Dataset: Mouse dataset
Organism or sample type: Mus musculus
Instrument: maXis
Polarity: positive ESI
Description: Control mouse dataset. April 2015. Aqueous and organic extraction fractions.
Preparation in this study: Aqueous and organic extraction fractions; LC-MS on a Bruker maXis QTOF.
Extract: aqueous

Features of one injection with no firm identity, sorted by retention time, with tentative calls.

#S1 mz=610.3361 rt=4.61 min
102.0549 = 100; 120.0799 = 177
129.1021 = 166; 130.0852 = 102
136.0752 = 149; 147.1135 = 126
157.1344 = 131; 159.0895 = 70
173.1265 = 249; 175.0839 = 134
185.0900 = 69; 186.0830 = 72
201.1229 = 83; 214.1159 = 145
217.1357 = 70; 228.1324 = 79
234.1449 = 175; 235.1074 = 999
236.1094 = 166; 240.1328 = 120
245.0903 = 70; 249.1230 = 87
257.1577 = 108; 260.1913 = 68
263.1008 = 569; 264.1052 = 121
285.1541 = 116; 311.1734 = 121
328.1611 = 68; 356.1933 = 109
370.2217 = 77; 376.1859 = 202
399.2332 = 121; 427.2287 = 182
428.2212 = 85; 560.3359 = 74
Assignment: Low-mass fragments fit 157.1344 C8H17N2O+, 102.0549 C4H8NO2+.

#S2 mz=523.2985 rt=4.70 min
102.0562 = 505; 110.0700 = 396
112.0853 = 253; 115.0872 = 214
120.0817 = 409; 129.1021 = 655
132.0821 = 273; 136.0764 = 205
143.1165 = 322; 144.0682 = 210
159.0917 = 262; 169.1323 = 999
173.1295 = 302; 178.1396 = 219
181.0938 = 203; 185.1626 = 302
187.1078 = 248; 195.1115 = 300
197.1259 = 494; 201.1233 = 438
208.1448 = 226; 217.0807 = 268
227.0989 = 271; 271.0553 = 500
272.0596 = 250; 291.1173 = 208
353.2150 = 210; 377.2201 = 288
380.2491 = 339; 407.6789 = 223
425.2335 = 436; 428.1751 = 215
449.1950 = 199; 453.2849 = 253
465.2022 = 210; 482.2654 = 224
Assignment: Low-mass fragments fit 136.0764 C8H10NO+, 120.0817 C8H10N+, 115.0872 C5H11N2O+. Possible markers: 136.0764 (tyrosine immonium), 120.0817 (phenylalanine immonium).

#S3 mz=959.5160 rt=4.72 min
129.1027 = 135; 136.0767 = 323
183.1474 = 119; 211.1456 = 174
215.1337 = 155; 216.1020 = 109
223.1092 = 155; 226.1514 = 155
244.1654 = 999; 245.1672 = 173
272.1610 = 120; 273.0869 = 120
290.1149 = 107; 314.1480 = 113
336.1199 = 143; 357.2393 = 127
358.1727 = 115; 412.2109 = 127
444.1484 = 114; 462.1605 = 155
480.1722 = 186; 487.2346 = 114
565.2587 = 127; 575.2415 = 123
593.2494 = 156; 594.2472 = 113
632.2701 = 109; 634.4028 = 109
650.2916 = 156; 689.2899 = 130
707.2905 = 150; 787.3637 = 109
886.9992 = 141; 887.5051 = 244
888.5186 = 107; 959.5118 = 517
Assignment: Low-mass fragments fit 136.0767 C8H10NO+. Possible markers: 136.0767 (tyrosine immonium).

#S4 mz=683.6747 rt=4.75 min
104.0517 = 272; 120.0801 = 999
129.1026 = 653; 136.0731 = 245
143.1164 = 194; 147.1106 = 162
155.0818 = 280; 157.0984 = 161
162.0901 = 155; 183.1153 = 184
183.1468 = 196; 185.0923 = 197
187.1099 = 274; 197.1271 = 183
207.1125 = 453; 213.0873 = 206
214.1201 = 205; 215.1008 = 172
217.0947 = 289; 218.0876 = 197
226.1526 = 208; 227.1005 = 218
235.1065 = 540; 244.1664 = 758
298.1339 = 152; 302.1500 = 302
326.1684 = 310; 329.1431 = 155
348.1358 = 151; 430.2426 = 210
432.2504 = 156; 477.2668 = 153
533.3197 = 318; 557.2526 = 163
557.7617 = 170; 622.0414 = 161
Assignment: Low-mass fragments fit 120.0801 C8H10N+. Possible markers: 120.0801 (phenylalanine immonium).

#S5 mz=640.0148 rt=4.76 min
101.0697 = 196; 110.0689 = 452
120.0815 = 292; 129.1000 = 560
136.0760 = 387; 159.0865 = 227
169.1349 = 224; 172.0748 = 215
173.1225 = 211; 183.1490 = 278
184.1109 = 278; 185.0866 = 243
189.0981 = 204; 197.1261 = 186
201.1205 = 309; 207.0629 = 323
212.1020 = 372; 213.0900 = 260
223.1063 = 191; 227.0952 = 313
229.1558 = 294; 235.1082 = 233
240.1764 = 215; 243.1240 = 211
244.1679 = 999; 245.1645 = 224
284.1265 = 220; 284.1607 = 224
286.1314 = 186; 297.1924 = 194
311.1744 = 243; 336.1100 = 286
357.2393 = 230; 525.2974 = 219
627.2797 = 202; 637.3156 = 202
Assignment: Low-mass fragments fit 120.0815 C8H10N+, 101.0697 C4H9N2O+. Possible markers: 120.0815 (phenylalanine immonium).

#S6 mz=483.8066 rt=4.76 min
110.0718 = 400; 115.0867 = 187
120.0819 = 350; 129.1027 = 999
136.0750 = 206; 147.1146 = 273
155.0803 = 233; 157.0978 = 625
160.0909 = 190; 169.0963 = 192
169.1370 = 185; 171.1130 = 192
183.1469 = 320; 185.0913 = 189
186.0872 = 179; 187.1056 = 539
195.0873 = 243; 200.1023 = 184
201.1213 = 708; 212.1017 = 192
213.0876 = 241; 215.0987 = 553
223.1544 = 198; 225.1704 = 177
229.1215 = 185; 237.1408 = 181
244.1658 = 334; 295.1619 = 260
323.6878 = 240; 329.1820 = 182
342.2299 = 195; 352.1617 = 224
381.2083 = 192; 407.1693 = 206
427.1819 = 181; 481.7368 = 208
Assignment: Low-mass fragments fit 115.0867 C5H11N2O+.

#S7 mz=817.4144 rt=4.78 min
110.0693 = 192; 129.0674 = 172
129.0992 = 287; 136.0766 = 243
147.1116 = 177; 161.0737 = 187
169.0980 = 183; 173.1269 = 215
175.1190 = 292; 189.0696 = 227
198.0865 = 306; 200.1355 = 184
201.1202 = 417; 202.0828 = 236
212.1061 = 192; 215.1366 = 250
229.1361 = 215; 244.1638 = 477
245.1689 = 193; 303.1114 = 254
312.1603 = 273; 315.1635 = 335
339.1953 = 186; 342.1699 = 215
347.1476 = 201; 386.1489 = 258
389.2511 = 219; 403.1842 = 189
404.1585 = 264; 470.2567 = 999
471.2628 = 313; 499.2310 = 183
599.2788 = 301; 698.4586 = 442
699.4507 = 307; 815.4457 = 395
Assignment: Low-mass fragments fit 147.1116 C6H15N2O2+, 136.0766 C8H10NO+. Possible markers: 136.0766 (tyrosine immonium).

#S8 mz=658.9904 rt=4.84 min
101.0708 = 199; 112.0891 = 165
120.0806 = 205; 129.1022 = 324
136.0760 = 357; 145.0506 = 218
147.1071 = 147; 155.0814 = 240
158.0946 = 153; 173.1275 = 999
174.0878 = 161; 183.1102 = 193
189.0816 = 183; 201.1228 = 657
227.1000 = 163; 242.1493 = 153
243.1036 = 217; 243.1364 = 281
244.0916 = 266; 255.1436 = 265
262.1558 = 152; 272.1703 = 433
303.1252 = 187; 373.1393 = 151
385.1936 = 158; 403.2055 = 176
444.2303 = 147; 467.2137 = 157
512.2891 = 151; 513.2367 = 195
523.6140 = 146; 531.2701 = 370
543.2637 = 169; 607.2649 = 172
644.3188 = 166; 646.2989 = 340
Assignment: Low-mass fragments fit 120.0806 C8H10N+, 101.0708 C4H9N2O+. Possible markers: 120.0806 (phenylalanine immonium).

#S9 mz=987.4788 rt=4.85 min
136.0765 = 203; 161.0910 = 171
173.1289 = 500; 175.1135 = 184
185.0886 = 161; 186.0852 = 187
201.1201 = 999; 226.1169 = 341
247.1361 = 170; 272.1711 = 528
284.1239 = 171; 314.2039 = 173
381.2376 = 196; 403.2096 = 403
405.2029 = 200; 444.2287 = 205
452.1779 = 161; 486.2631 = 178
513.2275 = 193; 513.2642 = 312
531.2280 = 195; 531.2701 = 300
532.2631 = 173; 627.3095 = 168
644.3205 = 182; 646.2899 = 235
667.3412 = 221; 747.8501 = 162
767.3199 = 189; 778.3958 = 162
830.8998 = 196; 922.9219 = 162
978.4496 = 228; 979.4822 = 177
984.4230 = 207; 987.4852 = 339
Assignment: Low-mass fragments fit 161.0910 C6H13N2O3+, 136.0765 C8H10NO+. Possible markers: 136.0765 (tyrosine immonium).

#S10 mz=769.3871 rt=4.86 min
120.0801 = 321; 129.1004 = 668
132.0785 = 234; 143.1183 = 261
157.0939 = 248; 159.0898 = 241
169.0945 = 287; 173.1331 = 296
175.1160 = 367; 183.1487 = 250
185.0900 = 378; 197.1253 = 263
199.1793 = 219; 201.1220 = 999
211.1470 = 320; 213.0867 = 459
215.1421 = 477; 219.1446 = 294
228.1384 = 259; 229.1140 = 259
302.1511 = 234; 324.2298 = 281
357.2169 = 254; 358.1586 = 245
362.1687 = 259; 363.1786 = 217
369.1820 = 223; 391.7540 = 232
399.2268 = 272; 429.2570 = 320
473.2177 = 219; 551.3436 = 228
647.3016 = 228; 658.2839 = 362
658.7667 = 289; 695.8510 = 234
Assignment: Low-mass fragments fit 173.1331 C13H17+, 143.1183 C7H15N2O+, 120.0801 C8H10N+. Possible markers: 120.0801 (phenylalanine immonium).

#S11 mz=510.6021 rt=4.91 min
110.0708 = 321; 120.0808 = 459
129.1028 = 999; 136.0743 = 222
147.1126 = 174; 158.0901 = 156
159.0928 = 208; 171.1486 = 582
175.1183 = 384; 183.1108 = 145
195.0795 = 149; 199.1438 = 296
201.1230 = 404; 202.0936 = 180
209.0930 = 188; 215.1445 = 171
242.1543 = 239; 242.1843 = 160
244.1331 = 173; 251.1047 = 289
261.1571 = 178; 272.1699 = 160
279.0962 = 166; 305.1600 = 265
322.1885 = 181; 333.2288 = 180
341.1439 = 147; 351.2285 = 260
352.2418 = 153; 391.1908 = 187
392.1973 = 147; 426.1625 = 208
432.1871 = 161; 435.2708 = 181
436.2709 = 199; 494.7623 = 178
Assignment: Low-mass fragments fit 120.0808 C8H10N+. Possible markers: 120.0808 (phenylalanine immonium).

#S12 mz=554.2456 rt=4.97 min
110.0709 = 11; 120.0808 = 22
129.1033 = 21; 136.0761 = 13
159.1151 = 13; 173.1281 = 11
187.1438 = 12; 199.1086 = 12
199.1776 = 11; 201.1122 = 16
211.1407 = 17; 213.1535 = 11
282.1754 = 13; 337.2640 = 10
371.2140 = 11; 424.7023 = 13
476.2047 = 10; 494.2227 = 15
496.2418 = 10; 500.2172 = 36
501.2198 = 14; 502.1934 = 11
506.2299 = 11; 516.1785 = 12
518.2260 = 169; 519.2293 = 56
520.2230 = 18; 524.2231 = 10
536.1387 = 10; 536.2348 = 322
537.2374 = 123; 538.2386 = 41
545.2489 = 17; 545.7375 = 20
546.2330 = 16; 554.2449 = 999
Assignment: Neutral losses: H2O to 536.2348, 2 H2O to 518.2260, 3 H2O to 500.2172. Low-mass fragments fit 120.0808 C8H10N+.

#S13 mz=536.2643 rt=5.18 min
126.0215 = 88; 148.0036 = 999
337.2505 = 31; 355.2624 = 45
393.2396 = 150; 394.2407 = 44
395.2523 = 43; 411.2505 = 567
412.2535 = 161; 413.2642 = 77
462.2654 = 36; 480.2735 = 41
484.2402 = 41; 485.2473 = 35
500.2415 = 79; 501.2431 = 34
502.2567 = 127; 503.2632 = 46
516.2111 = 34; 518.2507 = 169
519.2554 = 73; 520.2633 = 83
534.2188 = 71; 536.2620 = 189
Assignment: Tentatively CC(CCC(=O)NCCS(=O)(=O)O)C1CCC2C3C(O)CC4CC(O)CCC4(C)C3CC(=O)C12C or a related isomer (C26H43NO7S, [M+Na]+).
Fragment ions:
- 126.0215 C2H8NO3S+
- 395.2523 C24H36NaO3+
- 413.2642 C24H38NaO4+
- 518.2507 C26H41NNaO6S+
- 536.2620 C26H43NNaO7S+ precursor

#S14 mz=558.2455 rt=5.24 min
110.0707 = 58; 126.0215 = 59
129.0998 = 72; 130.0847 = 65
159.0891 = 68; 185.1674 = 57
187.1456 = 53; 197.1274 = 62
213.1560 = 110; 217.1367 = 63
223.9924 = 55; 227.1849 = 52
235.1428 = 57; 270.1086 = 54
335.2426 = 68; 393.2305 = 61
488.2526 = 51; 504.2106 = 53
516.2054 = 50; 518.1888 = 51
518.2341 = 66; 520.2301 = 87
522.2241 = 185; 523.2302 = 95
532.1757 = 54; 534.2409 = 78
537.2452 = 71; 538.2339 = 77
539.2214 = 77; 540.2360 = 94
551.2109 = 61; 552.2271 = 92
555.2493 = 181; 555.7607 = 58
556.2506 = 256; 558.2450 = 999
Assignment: Neutral losses: H2O to 540.2360, 2 H2O to 522.2241.

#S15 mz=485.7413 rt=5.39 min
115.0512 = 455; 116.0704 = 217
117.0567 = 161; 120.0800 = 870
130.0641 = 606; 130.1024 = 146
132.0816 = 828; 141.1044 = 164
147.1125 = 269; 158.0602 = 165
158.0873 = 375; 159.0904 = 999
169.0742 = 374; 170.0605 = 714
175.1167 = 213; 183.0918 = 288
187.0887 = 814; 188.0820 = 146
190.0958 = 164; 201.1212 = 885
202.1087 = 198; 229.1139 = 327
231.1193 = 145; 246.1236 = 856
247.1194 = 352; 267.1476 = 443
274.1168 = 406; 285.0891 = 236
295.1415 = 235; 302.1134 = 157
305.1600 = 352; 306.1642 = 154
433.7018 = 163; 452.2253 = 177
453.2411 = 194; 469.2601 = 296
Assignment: Low-mass fragments fit 132.0816 C9H10N+, 116.0704 C5H10NO2+.
